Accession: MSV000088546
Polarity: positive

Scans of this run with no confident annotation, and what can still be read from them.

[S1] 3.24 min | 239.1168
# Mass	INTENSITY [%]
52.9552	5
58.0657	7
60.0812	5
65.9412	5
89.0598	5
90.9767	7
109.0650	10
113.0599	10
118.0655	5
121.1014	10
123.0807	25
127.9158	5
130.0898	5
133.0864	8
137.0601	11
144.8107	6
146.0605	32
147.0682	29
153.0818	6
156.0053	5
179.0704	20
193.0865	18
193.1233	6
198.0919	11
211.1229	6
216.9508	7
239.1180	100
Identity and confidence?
Losses from the precursor: CO to 211.1229. By mass alone: 133.0864 C6H13O3+, 123.0807 C8H11O+, 121.1014 C9H13+, 118.0655 C8H8N+, 109.0650 C7H9O+, 89.0598 C4H9O2+, 60.0812 C3H10N+, 58.0657 C3H8N+. Often a marker: 133.0864 (polyethylene glycol unit), 89.0598 (polyethylene glycol unit); isomers are possible. No formula scored well. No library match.

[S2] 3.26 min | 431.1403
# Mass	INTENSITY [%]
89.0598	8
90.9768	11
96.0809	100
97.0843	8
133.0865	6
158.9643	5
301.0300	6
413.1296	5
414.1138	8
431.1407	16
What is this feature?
By mass alone: 133.0865 C6H13O3+, 96.0809 C6H10N+, 89.0598 C4H9O2+. Formula candidates: C16H23N4O10+ (54% of fragment height). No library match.

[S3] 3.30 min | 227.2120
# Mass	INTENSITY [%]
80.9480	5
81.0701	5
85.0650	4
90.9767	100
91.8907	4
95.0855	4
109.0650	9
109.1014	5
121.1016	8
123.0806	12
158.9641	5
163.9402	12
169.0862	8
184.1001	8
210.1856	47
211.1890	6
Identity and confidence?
Best ion formula, uncertain: C13H27N2O+. Some main peaks are unassigned, so the spectrum may be mixed.

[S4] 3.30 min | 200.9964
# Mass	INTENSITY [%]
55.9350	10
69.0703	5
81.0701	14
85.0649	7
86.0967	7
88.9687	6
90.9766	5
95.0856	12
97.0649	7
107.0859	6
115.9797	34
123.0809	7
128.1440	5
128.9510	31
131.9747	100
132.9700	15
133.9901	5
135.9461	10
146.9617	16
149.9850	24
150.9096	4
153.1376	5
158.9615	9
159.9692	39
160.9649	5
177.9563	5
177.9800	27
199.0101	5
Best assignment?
Reads as inorganic or metal-containing ion. (p = 0.80)

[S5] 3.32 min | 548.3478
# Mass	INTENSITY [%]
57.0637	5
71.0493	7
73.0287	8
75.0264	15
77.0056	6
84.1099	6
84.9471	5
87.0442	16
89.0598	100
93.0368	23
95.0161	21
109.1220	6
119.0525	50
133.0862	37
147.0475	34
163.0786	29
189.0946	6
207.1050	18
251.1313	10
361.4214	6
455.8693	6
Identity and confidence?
By mass alone: 133.0862 C6H13O3+, 89.0598 C4H9O2+, 87.0442 C4H7O2+, 73.0287 C3H5O2+, 71.0493 C4H7O+. Often a marker: 133.0862 (polyethylene glycol unit), 89.0598 (polyethylene glycol unit); isomers are possible. No formula scored well. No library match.

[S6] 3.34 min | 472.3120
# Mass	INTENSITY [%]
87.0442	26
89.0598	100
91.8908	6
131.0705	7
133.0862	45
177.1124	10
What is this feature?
C21H46NO10+; most likely C21H42O10 as [M+NH4]+. No structure assigned. (p = 0.89).
Peak formulas, by exact mass: m/z 87.0442 C4H7O2+; m/z 89.0598 C4H9O2+; m/z 131.0705 C6H11O3+; m/z 133.0862 C6H13O3+; m/z 177.1124 C8H17O4+
Ranked candidates for C21H42O10 [M+NH4]+: C=C(C)OCCOCCOCCOCCOCCOCCOCCOCCOCCO (in silico): 8%; CC1(C)OCCOCCOCCOCCOCCOCCOCCOCCOCCO1 (in silico): 4%; something else: 88%

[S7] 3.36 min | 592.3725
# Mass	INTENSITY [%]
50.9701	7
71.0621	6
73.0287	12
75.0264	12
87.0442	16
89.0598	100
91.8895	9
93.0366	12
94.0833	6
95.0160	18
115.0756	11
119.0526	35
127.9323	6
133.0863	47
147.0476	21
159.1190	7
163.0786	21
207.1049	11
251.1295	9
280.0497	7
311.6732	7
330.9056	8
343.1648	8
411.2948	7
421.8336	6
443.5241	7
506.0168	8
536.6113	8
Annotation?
By mass alone: 133.0863 C6H13O3+, 115.0756 C6H11O2+, 89.0598 C4H9O2+, 87.0442 C4H7O2+, 73.0287 C3H5O2+. Often a marker: 133.0863 (polyethylene glycol unit), 89.0598 (polyethylene glycol unit); isomers are possible. No formula scored well. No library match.

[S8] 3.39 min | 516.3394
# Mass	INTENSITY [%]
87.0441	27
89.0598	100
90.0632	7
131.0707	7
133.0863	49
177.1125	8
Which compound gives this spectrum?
Best ion formula, uncertain: C23H50NO11+. (p = 0.67).
Peak formulas, by exact mass: m/z 87.0441 C4H7O2+; m/z 89.0598 C4H9O2+; m/z 131.0707 C6H11O3+; m/z 133.0863 C6H13O3+; m/z 177.1125 C8H17O4+
Ranked candidates for C23H46O11 [M+NH4]+: C=CCOCCOCCOCCOCCOCCOCCOCCOCCOCCOCCO: 15%; C=C(C)OCCOCCOCCOCCOCCOCCOCCOCCOCCOCCO (in silico): 7%; something else: 78%

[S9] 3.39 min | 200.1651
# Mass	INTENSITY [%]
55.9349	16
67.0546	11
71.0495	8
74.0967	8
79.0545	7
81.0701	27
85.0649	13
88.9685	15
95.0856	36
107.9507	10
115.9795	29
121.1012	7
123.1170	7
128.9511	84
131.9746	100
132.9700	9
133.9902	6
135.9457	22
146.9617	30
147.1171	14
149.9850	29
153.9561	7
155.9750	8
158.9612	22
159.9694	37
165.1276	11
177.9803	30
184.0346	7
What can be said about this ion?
C11H22NO2+; most likely C11H18O2 as [M+NH4]+. No structure assigned. Some main peaks are unassigned, so the spectrum may be mixed.

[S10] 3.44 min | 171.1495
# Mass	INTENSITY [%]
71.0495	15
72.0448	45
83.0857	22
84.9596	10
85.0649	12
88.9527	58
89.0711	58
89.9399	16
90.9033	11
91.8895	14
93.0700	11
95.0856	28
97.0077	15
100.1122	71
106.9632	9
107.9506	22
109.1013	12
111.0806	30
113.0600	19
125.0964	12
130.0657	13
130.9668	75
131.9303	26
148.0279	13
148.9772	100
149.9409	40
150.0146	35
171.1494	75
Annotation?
Best ion formula, uncertain: C9H19N2O+. Some main peaks are unassigned, so the spectrum may be mixed.

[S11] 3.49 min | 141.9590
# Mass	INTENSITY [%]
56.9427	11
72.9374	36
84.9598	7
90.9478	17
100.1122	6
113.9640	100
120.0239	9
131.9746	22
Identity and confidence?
Reads as inorganic or metal-containing ion. (p = 0.80)

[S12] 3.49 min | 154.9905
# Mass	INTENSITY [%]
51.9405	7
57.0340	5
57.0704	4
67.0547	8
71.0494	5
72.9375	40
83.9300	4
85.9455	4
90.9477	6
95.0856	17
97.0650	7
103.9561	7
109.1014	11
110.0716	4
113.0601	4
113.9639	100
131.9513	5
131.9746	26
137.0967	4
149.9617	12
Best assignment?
Reads as inorganic or metal-containing ion. (p = 0.80)

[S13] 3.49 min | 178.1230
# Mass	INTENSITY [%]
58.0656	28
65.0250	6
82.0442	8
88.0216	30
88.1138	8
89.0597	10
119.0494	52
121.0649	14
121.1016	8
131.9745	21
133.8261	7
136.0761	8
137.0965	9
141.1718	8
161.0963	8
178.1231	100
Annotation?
C11H16NO+; most likely C11H15NO as [M+H]+. No structure assigned. (p = 0.88).
Peak formulas, by exact mass: m/z 58.0656 C3H8N+; m/z 119.0494 C8H7O+ (C3H9N lost); m/z 121.0649 C8H9O+ (C3H7N lost); m/z 121.1016 C9H13+ (C2H3NO lost); m/z 136.0761 C8H10NO+ (C3H6 lost); m/z 137.0965 C9H13O+ (C2H3N lost); m/z 161.0963 C11H13O+ (NH3 lost); m/z 178.1231 precursor

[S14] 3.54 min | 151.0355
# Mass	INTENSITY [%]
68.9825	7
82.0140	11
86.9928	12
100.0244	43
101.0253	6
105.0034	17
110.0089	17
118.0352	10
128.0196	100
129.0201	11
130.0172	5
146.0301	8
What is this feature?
Probably not a sample metabolite as such: magnesium adduct ion, MgC5H7N2O2+. (p = 0.79)

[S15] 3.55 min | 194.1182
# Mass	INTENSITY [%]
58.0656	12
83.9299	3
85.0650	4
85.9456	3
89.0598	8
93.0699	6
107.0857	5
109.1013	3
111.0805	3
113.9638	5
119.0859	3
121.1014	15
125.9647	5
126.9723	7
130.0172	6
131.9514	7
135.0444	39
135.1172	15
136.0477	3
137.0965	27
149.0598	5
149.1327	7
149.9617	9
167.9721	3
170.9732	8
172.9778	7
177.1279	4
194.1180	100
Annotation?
C11H16NO2+; most likely C11H15NO2 as [M+H]+. No structure assigned. (p = 0.87).
Peak formulas, by exact mass: m/z 58.0656 C3H8N+; m/z 85.0650 C5H9O+; m/z 93.0699 C7H9+; m/z 107.0857 C8H11+ (C3H5NO2 lost); m/z 109.1013 C8H13+ (C3H3NO2 lost); m/z 111.0805 C7H11O+ (C4H5NO lost); m/z 119.0859 C9H11+ (C2H5NO2 lost); m/z 121.1014 C9H13+ (C2H3NO2 lost); m/z 135.0444 C8H7O2+ (C3H9N lost); m/z 135.1172 C10H15+ (CHNO2 lost); m/z 137.0965 C9H13O+ (C2H3NO lost); m/z 149.0598 C9H9O2+ (C2H7N lost); m/z 194.1180 precursor

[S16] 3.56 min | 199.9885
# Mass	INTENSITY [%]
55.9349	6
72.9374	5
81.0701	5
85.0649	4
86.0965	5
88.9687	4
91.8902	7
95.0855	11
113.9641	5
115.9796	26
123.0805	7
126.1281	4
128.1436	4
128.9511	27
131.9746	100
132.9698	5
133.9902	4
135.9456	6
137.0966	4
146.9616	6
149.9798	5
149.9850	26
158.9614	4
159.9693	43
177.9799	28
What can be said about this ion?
Reads as inorganic or metal-containing ion. (p = 0.80)

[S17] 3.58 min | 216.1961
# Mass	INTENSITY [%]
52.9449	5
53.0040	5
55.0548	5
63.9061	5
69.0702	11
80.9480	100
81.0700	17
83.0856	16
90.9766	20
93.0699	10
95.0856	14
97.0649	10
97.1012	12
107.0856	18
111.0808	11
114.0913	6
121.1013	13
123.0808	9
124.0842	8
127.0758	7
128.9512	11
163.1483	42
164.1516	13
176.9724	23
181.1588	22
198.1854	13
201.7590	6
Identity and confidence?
Ion formula C12H26NO2+; adduct and structure open. (p = 1.00).
Peak formulas, by exact mass: m/z 55.0548 C4H7+; m/z 69.0702 C5H9+; m/z 81.0700 C6H9+; m/z 83.0856 C6H11+; m/z 93.0699 C7H9+; m/z 95.0856 C7H11+; m/z 97.0649 C6H9O+; m/z 97.1012 C7H13+; m/z 107.0856 C8H11+; m/z 111.0808 C7H11O+; m/z 121.1013 C9H13+ (C3H13NO2 lost); m/z 163.1483 C12H19+ (2 H2O + NH3 lost); m/z 181.1588 C12H21O+ (H2O + NH3 lost); m/z 198.1854 C12H24NO+ (H2O lost)

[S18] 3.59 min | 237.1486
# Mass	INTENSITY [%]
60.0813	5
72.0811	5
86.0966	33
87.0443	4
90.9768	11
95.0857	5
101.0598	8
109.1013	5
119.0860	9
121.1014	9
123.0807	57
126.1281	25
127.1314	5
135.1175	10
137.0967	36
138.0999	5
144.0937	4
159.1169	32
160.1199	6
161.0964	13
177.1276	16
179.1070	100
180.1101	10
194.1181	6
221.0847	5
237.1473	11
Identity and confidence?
Losses from the precursor: C2H4O2 to 177.1276. By mass alone: 159.1169 C12H15+, 137.0967 C9H13O+, 135.1175 C10H15+, 126.1281 C8H16N+, 123.0807 C8H11O+, 121.1014 C9H13+, 119.0860 C9H11+, 101.0598 C5H9O2+, 95.0857 C7H11+, 86.0966 C5H12N+, 72.0811 C4H10N+, 60.0813 C3H10N+. Often a marker: 86.0966 (leucine or isoleucine immonium); isomers are possible. No formula scored well. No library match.

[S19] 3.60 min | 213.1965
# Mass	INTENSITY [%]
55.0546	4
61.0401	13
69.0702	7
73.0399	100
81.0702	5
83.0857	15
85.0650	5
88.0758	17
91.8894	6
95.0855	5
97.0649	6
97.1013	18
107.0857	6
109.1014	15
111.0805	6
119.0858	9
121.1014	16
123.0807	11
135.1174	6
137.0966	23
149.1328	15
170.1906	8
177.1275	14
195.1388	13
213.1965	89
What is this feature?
C12H25N2O+; most likely C12H24N2O as [M+H]+. No structure assigned. (p = 0.85).
Peak formulas, by exact mass: m/z 55.0546 C4H7+; m/z 69.0702 C5H9+; m/z 73.0399 C2H5N2O+; m/z 81.0702 C6H9+; m/z 83.0857 C6H11+; m/z 85.0650 C5H9O+; m/z 88.0758 C4H10NO+; m/z 95.0855 C7H11+; m/z 97.0649 C6H9O+; m/z 97.1013 C7H13+; m/z 107.0857 C8H11+; m/z 109.1014 C8H13+; m/z 111.0805 C7H11O+; m/z 121.1014 C9H13+ (C3H12N2O lost); m/z 135.1174 C10H15+ (C2H10N2O lost); m/z 149.1328 C11H17+ (CH8N2O lost); m/z 170.1906 C11H24N+ (HNCO lost); m/z 213.1965 precursor
